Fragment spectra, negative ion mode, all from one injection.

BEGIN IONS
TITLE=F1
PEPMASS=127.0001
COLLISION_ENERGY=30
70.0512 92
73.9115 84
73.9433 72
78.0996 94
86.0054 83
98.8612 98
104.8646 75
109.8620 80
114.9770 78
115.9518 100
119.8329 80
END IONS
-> Reads as inorganic or metal-containing ion. Retention 9.6 min.

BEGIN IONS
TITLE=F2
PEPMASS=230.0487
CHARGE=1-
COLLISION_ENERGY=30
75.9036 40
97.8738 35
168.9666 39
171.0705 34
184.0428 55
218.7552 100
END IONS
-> Reads as inorganic or metal-containing ion. Retention 8.4 min.

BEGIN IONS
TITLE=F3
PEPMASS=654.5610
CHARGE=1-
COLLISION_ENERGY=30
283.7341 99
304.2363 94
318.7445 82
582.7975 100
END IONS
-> Reads as inorganic or metal-containing ion. Retention 6.9 min.

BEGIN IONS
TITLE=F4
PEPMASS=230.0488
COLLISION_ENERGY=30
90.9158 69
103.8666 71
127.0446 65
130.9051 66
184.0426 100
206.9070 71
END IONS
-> Reads as inorganic or metal-containing ion. Retention 8.8 min.

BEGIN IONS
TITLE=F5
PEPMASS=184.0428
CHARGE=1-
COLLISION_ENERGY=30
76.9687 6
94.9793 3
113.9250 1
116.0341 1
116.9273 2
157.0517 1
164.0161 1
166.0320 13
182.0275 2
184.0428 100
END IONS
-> Precursor loses H2O to 166.0320. Retention 12.7 min.

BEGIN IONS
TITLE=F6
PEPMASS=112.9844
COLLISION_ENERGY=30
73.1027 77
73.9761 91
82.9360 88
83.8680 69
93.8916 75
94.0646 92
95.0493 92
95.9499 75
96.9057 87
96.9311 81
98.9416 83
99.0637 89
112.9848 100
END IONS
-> Reads as inorganic or metal-containing ion. Retention 11.2 min.

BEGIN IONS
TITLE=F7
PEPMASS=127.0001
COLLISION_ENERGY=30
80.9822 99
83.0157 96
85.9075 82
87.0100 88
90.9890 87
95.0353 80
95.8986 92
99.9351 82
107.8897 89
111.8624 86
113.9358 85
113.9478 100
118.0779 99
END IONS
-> Reads as inorganic or metal-containing ion. Retention 8.8 min.

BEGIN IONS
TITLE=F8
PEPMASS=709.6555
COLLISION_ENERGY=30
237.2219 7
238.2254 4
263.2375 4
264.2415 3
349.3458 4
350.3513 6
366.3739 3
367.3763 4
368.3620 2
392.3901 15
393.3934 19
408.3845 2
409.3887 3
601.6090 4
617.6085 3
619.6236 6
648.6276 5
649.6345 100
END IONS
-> The ion is C44H86NO5-. What was isolated is the M+1 isotope of that ion. Retention 8.1 min.

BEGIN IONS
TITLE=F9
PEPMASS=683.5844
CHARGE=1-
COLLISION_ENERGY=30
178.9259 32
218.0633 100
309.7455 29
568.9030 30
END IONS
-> Tentative composition C41H79O7-. Much of the strong signal is not assigned to this ion. Retention 8.0 min.

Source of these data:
Species: Homo sapiens
MS platform: Thermo Q Exactive HF hybrid Orbitrap
This injection: genotype: HADHA mutant; material: iPSC-derived cardiomyocytes; time: 6 days; method: reversed phase C18, negative mode; mass range: lowmz; treatment: fatty acid supplementation
Dataset: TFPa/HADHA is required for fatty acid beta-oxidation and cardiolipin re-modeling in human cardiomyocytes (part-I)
